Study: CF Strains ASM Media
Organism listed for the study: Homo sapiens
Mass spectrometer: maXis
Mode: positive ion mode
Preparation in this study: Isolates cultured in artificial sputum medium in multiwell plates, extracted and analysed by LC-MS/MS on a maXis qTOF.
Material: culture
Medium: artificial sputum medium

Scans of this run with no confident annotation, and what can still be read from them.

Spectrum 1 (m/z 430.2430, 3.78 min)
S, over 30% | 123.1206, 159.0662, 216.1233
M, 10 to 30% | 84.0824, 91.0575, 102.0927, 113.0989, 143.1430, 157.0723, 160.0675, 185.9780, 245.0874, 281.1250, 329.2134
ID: Ion formula probably C21H36NO8+. This scan alone may not settle the call.

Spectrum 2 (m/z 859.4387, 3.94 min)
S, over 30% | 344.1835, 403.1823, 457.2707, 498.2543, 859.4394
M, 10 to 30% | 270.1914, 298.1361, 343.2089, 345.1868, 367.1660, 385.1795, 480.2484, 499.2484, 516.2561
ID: No annotation.

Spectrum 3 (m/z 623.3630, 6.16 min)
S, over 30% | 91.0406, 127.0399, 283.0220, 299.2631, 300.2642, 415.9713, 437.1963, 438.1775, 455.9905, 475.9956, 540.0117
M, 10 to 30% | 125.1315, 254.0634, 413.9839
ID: Low-mass fragments fit 125.1315 C9H17+.

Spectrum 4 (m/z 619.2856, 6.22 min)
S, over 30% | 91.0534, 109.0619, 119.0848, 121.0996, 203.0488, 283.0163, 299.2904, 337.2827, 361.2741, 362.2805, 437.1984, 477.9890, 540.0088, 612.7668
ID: Ion formula probably C27H49NaO12P+. This ion alone may not settle the call. Some main peaks are unassigned, so the spectrum may be mixed.

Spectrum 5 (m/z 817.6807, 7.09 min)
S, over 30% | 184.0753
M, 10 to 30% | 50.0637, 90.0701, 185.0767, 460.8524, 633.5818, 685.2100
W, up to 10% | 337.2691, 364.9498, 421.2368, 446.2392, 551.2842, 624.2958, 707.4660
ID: Tentatively the lipid PC O-38:2 (C46H90NO7P, [M+NH4]+).

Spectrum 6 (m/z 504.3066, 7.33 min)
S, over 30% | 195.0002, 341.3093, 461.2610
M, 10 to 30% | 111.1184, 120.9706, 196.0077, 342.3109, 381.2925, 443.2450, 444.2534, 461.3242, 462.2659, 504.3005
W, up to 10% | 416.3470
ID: Probably LPE 18:0, C23H48NO7P, as [M+Na]+.

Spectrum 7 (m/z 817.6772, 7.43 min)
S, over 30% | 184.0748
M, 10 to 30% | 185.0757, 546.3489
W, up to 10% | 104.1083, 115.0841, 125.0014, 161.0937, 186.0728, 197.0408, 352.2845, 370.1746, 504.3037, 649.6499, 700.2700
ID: Ion formula probably C46H94N2O7P+. Class: Glycerophospholipids.

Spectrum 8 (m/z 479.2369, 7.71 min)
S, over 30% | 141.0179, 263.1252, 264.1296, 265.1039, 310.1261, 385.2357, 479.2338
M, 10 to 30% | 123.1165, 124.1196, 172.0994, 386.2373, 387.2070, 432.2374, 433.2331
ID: Likely formula C22H36N2O8 ([M+Na]+, ion C22H36N2NaO8+). This scan alone may not settle the call.

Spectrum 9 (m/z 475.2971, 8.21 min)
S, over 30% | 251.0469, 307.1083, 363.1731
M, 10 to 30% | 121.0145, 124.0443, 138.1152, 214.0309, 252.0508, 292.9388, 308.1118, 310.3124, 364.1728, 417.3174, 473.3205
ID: Assigned ions: 307.1083 C16H20O4P+, 251.0469 C12H12O4P+. Ion formula probably C28H44O4P+. Class: Organic phosphoric acids and derivatives.
Candidates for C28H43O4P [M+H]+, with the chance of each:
- 0.29 CC(C)(C)CC(C)(C)c1ccc(OP(=O)(O)Oc2ccc(C(C)(C)CC(C)(C)C)cc2)cc1
- 0.18 bis(4-tert-butylphenyl) 2-ethylhexyl phosphate, CCCCC(CC)COP(=O)(Oc1ccc(C(C)(C)C)cc1)Oc1ccc(C(C)(C)C)cc1
- 0.09 bis(2,4-ditert-butylphenyl) hydrogen phosphate, CC(C)(C)c1ccc(OP(=O)(O)Oc2ccc(C(C)(C)C)cc2C(C)(C)C)c(C(C)(C)C)c1
- 0.05 bis(4-octylphenyl) hydrogen phosphate, CCCCCCCCc1ccc(OP(=O)(O)Oc2ccc(CCCCCCCC)cc2)cc1
- 0.03 CC(C)C(c1ccc(OP(=O)(O)Oc2ccc(C(C(C)C)C(C)(C)C)cc2)cc1)C(C)(C)C
- 0.36 none of these

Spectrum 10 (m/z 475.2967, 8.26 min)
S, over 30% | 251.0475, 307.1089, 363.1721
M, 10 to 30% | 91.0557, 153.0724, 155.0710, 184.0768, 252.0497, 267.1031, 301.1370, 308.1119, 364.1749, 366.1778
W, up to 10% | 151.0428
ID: Likely formula C28H43O4P ([M+H]+, ion C28H44O4P+). This scan alone may not settle the call.
Candidates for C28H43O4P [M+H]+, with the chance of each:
- 0.24 CC(C)(C)CC(C)(C)c1ccc(OP(=O)(O)Oc2ccc(C(C)(C)CC(C)(C)C)cc2)cc1
- 0.22 bis(4-tert-butylphenyl) 2-ethylhexyl phosphate, CCCCC(CC)COP(=O)(Oc1ccc(C(C)(C)C)cc1)Oc1ccc(C(C)(C)C)cc1
- 0.03 2-hexyldecyl diphenyl phosphate, CCCCCCCCC(CCCCCC)COP(=O)(Oc1ccccc1)Oc1ccccc1
- 0.51 none of these

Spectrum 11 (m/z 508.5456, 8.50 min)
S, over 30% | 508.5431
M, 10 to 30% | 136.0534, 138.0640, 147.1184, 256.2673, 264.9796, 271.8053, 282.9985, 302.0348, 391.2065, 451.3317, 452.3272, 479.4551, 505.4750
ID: Ion formula probably C34H70NO+. This scan alone may not settle the call. Some main peaks are unassigned, so the spectrum may be mixed.

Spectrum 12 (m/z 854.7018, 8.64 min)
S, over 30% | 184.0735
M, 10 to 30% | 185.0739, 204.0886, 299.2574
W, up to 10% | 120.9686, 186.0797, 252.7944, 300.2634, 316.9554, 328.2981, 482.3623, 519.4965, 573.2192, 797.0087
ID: Assigned ions: 482.3623 C24H53NO6P+, 328.2981 C23H38N+, 299.2574 C18H35O3+, 184.0735 C5H15NO4P+. Ion formula probably C50H97NO7P+.

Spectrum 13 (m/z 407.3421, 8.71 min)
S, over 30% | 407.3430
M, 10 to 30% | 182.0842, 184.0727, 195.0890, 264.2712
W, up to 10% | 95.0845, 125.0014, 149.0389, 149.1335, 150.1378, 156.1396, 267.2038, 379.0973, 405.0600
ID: Low-mass fragments fit 156.1396 C9H18NO+, 149.1335 C11H17+.

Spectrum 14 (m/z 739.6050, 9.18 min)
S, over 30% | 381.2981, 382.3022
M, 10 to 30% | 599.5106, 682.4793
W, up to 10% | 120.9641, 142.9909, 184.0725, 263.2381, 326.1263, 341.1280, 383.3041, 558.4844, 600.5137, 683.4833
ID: Ion formula C42H84NaO8+; adduct and structure open. This scan alone may not settle the call.

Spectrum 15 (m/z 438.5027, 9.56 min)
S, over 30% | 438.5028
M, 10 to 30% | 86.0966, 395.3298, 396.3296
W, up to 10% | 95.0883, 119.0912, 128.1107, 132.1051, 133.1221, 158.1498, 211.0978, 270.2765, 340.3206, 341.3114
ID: Ion formula probably C30H64N+. This scan alone may not settle the call.

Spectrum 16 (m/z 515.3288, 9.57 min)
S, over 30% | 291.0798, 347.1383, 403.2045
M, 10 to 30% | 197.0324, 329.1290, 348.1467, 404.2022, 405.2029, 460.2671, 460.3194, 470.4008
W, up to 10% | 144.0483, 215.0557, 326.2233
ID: Likely formula C31H47O4P ([M+H]+, ion C31H48O4P+). This scan alone may not settle the call.
Candidates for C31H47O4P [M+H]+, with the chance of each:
- 0.05 CC(=O)CP(=O)(Oc1ccc(C(C)(C)C)cc1C(C)(C)C)Oc1ccc(C(C)(C)C)cc1C(C)(C)C (in silico)
- 0.05 CC(C)(C)c1cc2c(c(C(C)(C)C)c1)OP(=O)(O)Oc1c(cc(C(C)(C)C)cc1C(C)(C)C)CCC2
- 0.90 none of these

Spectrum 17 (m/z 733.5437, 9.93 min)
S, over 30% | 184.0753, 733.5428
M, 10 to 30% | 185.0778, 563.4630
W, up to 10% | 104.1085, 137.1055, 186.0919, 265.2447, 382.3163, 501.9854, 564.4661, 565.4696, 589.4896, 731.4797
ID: Ion formula probably C39H78N2O8P+. This scan alone may not settle the call.

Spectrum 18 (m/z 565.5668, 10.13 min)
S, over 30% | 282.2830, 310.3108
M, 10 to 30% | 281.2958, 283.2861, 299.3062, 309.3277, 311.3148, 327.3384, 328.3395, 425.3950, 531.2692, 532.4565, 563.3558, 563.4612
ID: Ion formula probably C36H73N2O2+.

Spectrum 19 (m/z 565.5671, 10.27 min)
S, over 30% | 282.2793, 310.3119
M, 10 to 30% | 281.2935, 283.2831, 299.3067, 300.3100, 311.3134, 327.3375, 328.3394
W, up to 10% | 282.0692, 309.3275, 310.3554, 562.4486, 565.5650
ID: Likely N-[2-(hexadecanoylamino)ethyl]octadecanamide, CCCCCCCCCCCCCCCCCC(=O)NCCNC(=O)CCCCCCCCCCCCCCC or a close isomer (C36H72N2O2, [M+H]+).
Candidates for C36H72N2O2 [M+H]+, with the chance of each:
- 0.71 N-[2-(hexadecanoylamino)ethyl]octadecanamide, CCCCCCCCCCCCCCCCCC(=O)NCCNC(=O)CCCCCCCCCCCCCCC
- 0.29 none of these

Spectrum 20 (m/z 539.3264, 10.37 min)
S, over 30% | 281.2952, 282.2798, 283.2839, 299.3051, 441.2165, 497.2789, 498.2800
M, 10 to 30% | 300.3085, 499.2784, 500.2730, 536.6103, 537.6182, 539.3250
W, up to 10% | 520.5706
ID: Ion formula probably C31H49NaO4P+. This ion alone may not settle the call. Some main peaks are unassigned, so the spectrum may be mixed.

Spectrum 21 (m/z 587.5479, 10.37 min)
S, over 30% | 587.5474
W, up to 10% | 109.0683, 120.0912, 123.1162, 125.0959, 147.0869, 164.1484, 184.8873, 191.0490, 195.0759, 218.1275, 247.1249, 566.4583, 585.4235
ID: Ion formula C36H72N2NaO2+; adduct and structure open. This ion alone may not settle the call.

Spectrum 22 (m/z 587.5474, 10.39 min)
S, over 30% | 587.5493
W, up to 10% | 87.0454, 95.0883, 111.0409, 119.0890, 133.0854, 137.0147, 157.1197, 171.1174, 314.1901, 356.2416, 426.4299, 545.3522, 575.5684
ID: Ion formula C36H72N2NaO2+; adduct and structure open. This ion alone may not settle the call.

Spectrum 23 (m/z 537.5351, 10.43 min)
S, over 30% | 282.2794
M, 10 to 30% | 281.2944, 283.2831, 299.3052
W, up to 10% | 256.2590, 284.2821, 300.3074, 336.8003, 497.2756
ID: Tentatively N-[2-(hexadecanoylamino)ethyl]hexadecanamide, CCCCCCCCCCCCCCCC(=O)NCCNC(=O)CCCCCCCCCCCCCCC or a related isomer (C34H68N2O2, [M+H]+). Class: Fatty Acyls.
Candidates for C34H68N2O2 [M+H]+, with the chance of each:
- 0.65 N-[2-(hexadecanoylamino)ethyl]hexadecanamide, CCCCCCCCCCCCCCCC(=O)NCCNC(=O)CCCCCCCCCCCCCCC
- 0.35 none of these

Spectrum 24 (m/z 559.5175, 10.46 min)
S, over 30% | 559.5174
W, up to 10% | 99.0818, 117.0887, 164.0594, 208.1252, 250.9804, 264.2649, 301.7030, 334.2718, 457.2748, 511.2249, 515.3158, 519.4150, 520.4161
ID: Ion formula C34H68N2NaO2+; adduct and structure open. This ion alone may not settle the call.

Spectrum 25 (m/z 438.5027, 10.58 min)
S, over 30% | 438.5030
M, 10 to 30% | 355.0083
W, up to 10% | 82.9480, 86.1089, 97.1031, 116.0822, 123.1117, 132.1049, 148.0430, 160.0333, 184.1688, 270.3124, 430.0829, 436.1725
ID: Ion formula probably C30H64N+. This scan alone may not settle the call.

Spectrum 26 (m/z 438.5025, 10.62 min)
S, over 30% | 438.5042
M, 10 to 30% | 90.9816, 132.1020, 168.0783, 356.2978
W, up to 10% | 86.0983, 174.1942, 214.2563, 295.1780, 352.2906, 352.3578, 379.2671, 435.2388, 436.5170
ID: Ion formula probably C30H64N+. This scan alone may not settle the call.

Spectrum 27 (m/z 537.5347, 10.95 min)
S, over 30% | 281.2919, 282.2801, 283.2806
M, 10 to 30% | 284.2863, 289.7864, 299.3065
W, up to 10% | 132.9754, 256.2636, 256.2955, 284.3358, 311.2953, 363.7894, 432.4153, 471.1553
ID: Ion formula probably C34H69N2O2+.
Candidates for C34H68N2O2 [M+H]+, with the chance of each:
- 0.20 N-[2-(hexadecanoylamino)ethyl]hexadecanamide, CCCCCCCCCCCCCCCC(=O)NCCNC(=O)CCCCCCCCCCCCCCC
- 0.80 none of these

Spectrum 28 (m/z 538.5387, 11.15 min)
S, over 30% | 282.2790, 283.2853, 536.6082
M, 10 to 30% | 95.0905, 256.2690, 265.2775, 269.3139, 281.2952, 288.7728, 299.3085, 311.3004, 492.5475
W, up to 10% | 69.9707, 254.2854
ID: Ion formula probably C34H69N2O2+. The selected precursor is its M+1 isotope peak.

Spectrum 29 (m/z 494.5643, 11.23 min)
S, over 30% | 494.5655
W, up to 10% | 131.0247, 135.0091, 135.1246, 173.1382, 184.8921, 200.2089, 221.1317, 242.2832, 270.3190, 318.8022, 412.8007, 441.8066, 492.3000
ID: Ion formula probably C34H72N+. This scan alone may not settle the call.
